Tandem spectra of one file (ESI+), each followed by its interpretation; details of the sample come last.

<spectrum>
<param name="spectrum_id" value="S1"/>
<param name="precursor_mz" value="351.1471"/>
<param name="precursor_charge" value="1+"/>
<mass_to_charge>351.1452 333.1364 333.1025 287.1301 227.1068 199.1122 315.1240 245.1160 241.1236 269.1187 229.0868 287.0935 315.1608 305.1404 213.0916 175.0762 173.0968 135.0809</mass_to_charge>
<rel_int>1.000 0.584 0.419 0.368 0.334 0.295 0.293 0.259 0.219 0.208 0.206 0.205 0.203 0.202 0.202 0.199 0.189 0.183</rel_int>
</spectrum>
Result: Ion formula probably C18H23O7+. Observed at 188 s.
Peak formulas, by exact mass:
351.1452 precursor
315.1240 C18H19O5+ (2 H2O lost)
305.1404 C17H21O5+ (CH2O2 lost)
287.1301 C17H19O4+ (CH2O2 + H2O lost)
287.0935 C16H15O5+ (C2H8O2 lost)
269.1187 C17H17O3+ (CH6O4 lost)
241.1236 C16H17O2+
229.0868 C14H13O3+
227.1068 C15H15O2+
213.0916 C14H13O2+
199.1122 C14H15O+
175.0762 C11H11O2+
173.0968 C12H13O+
135.0809 C9H11O+

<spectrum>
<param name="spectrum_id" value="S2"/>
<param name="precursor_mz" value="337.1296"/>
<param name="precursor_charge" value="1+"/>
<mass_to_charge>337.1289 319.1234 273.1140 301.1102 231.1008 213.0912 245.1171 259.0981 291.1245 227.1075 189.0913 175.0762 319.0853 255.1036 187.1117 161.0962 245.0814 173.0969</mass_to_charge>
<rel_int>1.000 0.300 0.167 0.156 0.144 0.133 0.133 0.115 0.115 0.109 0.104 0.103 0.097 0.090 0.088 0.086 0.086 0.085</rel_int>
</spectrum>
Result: Composition C17H21O7+; not identified further. Observed at 185 s.
Peak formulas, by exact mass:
337.1289 precursor
291.1245 C16H19O5+ (CH2O2 lost)
273.1140 C16H17O4+ (CH2O2 + H2O lost)
259.0981 C15H15O4+ (C2H6O3 lost)
255.1036 C16H15O3+ (CH6O4 lost)
245.1171 C15H17O3+ (C2H4O4 lost)
245.0814 C14H13O4+ (C3H8O3 lost)
227.1075 C15H15O2+
213.0912 C14H13O2+
189.0913 C12H13O2+
187.1117 C13H15O+
175.0762 C11H11O2+
173.0969 C12H13O+
161.0962 C11H13O+

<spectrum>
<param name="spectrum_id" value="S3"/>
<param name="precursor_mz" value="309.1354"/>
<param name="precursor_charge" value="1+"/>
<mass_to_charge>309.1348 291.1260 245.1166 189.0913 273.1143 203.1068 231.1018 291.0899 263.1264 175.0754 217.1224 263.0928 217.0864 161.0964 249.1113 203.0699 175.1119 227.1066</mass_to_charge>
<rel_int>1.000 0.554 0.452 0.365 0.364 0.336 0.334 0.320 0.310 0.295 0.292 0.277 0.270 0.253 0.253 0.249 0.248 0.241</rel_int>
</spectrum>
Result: Reads as calcium adduct ion (CaC13H26O4Na+). Observed at 187 s.

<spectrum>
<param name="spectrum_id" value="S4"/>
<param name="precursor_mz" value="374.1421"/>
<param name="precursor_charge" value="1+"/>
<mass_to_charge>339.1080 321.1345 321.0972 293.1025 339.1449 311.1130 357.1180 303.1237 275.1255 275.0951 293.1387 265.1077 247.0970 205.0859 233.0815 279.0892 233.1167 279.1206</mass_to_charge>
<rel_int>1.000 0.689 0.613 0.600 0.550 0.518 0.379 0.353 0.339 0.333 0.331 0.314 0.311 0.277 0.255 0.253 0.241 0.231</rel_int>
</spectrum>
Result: Reads as calcium adduct ion (CaC16H29NO4Cl+). Observed at 185 s.

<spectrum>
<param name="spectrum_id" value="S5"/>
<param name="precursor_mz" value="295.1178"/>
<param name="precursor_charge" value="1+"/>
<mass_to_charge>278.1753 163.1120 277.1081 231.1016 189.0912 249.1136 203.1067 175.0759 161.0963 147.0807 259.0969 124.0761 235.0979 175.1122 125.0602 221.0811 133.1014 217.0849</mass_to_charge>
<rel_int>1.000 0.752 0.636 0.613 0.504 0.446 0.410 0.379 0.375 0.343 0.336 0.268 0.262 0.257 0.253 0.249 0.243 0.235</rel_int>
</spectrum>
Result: Losses from the precursor: H2O to 277.1081, 2 H2O to 259.0969, CH2O2 to 249.1136, CH2O2 + H2O to 231.1016. Low-mass fragments fit 133.1014 C10H13+, 125.0602 C7H9O2+, 124.0761 C7H10NO+. Observed at 186 s.

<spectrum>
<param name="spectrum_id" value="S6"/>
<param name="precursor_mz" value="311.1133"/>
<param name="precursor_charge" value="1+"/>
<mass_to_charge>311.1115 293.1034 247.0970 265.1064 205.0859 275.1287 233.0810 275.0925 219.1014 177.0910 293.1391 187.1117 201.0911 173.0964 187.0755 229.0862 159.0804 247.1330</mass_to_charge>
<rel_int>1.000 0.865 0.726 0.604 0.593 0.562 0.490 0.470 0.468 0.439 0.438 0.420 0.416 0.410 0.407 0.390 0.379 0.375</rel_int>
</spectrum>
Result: Losses from the precursor: H2O to 293.1034, 2 H2O to 275.0925, CH2O2 + H2O to 247.0970. Observed at 187 s.

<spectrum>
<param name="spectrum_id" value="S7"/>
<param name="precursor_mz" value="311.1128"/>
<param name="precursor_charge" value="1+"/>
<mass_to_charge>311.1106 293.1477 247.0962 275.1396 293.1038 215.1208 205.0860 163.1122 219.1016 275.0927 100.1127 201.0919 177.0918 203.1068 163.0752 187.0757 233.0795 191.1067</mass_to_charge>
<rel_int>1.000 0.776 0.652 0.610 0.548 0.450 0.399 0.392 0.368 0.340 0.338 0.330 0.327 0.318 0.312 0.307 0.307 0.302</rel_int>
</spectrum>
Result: Losses from the precursor: H2O to 293.1038, 2 H2O to 275.0927, CH2O2 + H2O to 247.0962. Low-mass fragments fit 163.1122 C11H15O+, 100.1127 C6H14N+. Observed at 177 s.

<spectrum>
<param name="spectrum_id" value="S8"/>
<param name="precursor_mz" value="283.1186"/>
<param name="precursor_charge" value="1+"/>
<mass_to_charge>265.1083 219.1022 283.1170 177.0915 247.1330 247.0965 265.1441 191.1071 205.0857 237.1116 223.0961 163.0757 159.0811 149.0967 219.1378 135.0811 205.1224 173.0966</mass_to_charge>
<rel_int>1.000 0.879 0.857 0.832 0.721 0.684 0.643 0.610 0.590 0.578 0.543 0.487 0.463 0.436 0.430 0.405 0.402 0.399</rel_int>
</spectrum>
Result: Likely formula C14H18O6 ([M+H]+, ion C14H19O6+). Observed at 186 s.
Possible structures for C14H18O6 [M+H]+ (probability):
CC1CCC2C(=O)C(=O)OC3OC4(C)CCC1C32OO4 0.42
something else 0.58
Peak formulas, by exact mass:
283.1170 precursor
265.1083 C14H17O5+ (H2O lost)
247.0965 C14H15O4+ (2 H2O lost)
219.1022 C13H15O3+ (CH2O2 + H2O lost)
205.1224 C13H17O2+ (CH2O4 lost)
205.0857 C12H13O3+ (C2H6O3 lost)
191.1071 C12H15O2+ (C2H4O4 lost)
177.0915 C11H13O2+
173.0966 C12H13O+
163.0757 C10H11O2+
159.0811 C11H11O+
149.0967 C10H13O+
135.0811 C9H11O+

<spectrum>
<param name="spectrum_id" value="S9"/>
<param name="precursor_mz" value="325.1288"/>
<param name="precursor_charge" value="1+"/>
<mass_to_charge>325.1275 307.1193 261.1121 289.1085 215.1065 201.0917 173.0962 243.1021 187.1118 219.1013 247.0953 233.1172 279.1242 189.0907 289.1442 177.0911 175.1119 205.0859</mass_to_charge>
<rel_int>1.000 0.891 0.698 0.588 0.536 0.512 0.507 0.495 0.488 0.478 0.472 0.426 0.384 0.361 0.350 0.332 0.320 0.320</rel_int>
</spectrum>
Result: Likely formula C16H20O7 ([M+H]+, ion C16H21O7+). Observed at 189 s.
Peak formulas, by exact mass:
325.1275 precursor
307.1193 C16H19O6+ (H2O lost)
289.1085 C16H17O5+ (2 H2O lost)
279.1242 C15H19O5+ (CH2O2 lost)
261.1121 C15H17O4+ (CH2O2 + H2O lost)
243.1021 C15H15O3+ (CH6O4 lost)
233.1172 C14H17O3+ (C2H4O4 lost)
215.1065 C14H15O2+
205.0859 C12H13O3+
201.0917 C13H13O2+
187.1118 C13H15O+
177.0911 C11H13O2+
175.1119 C12H15O+
173.0962 C12H13O+

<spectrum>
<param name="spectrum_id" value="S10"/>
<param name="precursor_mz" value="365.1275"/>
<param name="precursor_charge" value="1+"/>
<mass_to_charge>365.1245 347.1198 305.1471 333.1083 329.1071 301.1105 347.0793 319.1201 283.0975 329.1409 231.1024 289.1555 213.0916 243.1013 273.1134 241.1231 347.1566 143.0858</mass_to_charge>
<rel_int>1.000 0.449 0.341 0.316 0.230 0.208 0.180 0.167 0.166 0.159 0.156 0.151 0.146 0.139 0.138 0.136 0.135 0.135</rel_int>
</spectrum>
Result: Losses from the precursor: 2 H2O to 329.1071. Low-mass fragments fit 143.0858 C11H11+. Observed at 177 s.

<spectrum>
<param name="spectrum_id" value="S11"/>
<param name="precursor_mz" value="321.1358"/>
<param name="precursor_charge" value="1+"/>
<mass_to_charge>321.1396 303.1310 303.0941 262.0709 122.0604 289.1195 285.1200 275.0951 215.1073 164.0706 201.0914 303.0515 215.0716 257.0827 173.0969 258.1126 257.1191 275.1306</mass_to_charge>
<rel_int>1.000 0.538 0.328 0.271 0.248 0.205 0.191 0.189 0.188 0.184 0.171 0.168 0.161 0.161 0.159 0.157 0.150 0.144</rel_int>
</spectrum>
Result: Losses from the precursor: CH2O2 to 275.1306, C2H6O to 275.0951. Low-mass fragments fit 122.0604 C7H8NO+. Observed at 179 s.

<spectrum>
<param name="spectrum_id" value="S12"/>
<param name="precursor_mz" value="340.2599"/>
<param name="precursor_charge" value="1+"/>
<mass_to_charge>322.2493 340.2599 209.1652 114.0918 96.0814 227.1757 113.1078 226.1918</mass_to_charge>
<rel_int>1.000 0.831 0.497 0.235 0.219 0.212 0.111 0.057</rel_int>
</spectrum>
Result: [M+H]+ of C18H33N3O3, probably O=C1CCCCCNC(=O)CCCCCNC(=O)CCCCCN1. Class: Lactams. Observed at 184 s.
Possible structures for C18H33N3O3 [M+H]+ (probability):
O=C1CCCCCNC(=O)CCCCCNC(=O)CCCCCN1 0.75
something else 0.25
Peak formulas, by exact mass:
340.2599 precursor
322.2493 C18H32N3O2+ (H2O lost)
227.1757 C12H23N2O2+
226.1918 C12H24N3O+
209.1652 C12H21N2O+
114.0918 C6H12NO+
113.1078 C6H13N2+
96.0814 C6H10N+

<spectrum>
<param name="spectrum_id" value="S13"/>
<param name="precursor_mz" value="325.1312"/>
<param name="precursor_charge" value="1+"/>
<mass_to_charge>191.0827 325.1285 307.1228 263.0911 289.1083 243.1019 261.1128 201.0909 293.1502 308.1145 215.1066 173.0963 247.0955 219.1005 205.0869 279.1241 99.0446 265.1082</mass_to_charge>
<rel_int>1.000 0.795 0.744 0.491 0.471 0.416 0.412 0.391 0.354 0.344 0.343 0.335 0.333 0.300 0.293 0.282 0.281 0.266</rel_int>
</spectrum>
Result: Reads as calcium adduct ion (CaC11H24N3O4Na+). Observed at 182 s.

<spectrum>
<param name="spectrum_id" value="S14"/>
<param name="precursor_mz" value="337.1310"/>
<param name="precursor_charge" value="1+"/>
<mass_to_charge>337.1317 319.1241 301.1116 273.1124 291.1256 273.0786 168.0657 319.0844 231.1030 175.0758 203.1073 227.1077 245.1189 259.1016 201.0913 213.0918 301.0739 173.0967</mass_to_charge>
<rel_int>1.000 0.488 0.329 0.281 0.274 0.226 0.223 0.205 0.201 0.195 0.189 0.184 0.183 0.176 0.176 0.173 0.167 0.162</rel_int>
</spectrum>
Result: Losses from the precursor: 2 H2O to 301.1116, CH2O2 to 291.1256. Observed at 178 s.

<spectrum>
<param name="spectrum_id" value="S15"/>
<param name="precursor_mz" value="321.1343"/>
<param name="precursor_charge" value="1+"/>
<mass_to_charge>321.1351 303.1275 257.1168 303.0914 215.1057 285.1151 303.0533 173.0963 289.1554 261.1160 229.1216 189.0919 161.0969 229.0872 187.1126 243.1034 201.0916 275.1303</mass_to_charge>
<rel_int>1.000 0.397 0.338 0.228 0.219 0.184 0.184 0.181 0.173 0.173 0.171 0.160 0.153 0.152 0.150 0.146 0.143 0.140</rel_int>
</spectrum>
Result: Tentatively enoxacin, CCn1cc(C(=O)O)c(=O)c2cc(F)c(N3CCNCC3)nc21 or a related isomer (C15H17FN4O3, [M+H]+). This scan alone may not settle the call. Observed at 189 s.
Possible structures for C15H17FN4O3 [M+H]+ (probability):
enoxacin, CCn1cc(C(=O)O)c(=O)c2cc(F)c(N3CCNCC3)nc21 0.36
something else 0.64
Peak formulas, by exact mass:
321.1351 precursor
303.1275 C15H16FN4O2+ (H2O lost)
285.1151 C15H14FN4O+ (2 H2O lost)
275.1303 C14H16FN4O+ (CH2O2 lost)
261.1160 C13H14FN4O+ (C2H4O2 lost)
229.1216 C13H15N3O+•
215.1057 C12H13N3O+•
201.0916 C13H13O2+
173.0963 C12H13O+

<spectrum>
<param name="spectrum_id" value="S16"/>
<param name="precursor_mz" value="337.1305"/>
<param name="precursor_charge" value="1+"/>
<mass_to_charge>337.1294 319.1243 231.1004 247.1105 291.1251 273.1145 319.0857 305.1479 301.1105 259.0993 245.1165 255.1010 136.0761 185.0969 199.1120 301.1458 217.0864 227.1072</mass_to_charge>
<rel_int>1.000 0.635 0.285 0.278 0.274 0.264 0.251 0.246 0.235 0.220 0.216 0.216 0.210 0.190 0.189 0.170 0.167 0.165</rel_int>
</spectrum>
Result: Losses from the precursor: 2 H2O to 301.1105, CH2O2 to 291.1251, CH2O2 + H2O to 273.1145. Low-mass fragments fit 136.0761 C8H10NO+. Observed at 183 s.

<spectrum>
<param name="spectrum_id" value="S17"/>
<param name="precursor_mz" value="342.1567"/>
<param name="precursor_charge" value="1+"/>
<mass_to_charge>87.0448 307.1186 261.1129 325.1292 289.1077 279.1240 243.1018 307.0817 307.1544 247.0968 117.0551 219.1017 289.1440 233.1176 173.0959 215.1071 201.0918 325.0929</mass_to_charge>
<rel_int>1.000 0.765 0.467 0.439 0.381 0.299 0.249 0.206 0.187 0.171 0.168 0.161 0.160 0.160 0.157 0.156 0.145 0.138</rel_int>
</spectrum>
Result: Reads as calcium adduct ion (CaC12H30O8+). Observed at 188 s.

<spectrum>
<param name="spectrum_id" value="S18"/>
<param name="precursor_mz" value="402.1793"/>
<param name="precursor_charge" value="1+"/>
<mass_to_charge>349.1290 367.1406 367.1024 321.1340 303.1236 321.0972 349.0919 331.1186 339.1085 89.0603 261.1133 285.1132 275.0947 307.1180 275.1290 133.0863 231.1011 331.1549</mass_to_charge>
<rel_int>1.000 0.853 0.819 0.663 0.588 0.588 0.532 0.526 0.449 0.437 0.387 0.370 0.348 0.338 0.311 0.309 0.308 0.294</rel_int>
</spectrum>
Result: Likely metal adduct ion. This scan alone may not settle the call. Observed at 187 s.

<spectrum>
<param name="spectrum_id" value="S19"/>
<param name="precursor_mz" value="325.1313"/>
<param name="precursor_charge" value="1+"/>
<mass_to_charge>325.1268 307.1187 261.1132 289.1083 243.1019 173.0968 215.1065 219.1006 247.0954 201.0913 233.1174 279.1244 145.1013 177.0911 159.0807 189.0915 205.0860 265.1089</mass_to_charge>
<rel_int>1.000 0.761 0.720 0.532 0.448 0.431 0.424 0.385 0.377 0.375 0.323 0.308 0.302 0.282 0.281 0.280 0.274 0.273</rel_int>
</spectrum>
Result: Low-mass fragments fit 145.1013 C11H13+. Observed at 188 s.

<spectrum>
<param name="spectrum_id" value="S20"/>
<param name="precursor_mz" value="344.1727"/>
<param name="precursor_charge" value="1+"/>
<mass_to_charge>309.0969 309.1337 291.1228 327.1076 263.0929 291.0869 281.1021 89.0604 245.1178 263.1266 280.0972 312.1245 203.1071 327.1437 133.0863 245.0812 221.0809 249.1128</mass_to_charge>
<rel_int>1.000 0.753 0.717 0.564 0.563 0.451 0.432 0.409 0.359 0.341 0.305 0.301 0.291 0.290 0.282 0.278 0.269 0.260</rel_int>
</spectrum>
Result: Likely formula C16H22O7 ([M+NH4]+, ion C16H26NO7+). Observed at 174 s.
Peak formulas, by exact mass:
327.1437 C16H23O7+ (NH3 lost)
309.1337 C16H21O6+ (H2O + NH3 lost)
291.1228 C16H19O5+ (2 H2O + NH3 lost)
281.1021 C14H17O6+ (C2H9NO lost)
263.0929 C14H15O5+ (C2H11NO2 lost)
249.1128 C14H17O4+ (C2H9NO3 lost)
245.1178 C15H17O3+ (CH9NO4 lost)
245.0812 C14H13O4+ (C2H13NO3 lost)
203.1071 C13H15O2+
133.0863 C6H13O3+
89.0604 C4H9O2+

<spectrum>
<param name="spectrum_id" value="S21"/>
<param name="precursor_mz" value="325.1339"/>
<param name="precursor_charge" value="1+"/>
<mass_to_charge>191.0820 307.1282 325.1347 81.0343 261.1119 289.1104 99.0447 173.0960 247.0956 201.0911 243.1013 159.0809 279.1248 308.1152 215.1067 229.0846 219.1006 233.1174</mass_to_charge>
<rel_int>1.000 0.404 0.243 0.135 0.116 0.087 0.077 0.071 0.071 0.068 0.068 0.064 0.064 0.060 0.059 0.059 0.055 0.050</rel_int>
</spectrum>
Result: Reads as calcium adduct ion (CaC10H27N3O4S+). Observed at 181 s.

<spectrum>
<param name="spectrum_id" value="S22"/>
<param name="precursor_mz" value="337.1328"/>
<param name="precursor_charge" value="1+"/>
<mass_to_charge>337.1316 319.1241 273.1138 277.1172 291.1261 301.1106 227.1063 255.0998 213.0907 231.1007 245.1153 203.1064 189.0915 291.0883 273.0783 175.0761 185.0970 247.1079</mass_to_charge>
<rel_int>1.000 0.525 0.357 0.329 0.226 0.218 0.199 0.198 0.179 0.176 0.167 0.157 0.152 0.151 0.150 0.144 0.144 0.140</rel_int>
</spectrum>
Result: Losses from the precursor: H2O to 319.1241. Observed at 184 s.

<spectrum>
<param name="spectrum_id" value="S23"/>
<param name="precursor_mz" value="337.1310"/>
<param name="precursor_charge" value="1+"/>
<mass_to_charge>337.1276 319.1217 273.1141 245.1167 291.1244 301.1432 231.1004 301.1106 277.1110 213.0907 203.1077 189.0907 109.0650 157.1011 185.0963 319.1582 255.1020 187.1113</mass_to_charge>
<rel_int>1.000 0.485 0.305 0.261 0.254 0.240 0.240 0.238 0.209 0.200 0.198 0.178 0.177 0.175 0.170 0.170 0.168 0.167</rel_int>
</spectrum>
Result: Losses from the precursor: H2O to 319.1217, 2 H2O to 301.1106, C2H4O2 to 277.1110. Low-mass fragments fit 157.1011 C12H13+, 109.0650 C7H9O+. Observed at 191 s.

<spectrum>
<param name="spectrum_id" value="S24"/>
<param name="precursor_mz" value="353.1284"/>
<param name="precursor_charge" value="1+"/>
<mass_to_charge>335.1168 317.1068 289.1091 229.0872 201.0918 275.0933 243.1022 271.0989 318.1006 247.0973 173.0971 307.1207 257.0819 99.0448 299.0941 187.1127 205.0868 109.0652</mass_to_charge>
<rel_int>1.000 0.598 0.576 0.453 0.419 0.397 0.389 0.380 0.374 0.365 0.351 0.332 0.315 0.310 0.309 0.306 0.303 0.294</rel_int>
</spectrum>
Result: Low-mass fragments fit 109.0652 C7H9O+, 99.0448 C5H7O2+. Observed at 174 s.

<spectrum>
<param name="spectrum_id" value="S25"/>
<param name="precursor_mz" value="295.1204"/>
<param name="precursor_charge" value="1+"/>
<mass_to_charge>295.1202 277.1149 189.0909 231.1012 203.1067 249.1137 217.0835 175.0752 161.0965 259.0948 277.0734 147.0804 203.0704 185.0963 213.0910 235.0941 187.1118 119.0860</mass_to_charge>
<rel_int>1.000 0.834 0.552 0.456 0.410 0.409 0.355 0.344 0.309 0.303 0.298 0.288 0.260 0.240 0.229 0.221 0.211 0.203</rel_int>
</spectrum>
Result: Reads as calcium adduct ion (CaC12H24O4Na+). Observed at 179 s.

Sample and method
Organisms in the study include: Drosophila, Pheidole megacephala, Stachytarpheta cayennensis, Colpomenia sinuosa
Mass spectrometer: Q Exactive
Latitude and longitude as deposited: 21.63 N, 158.05 W
Extract: methanol (100%)
Method: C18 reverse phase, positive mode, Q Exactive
Material: seawater dissolved organic matter
Study: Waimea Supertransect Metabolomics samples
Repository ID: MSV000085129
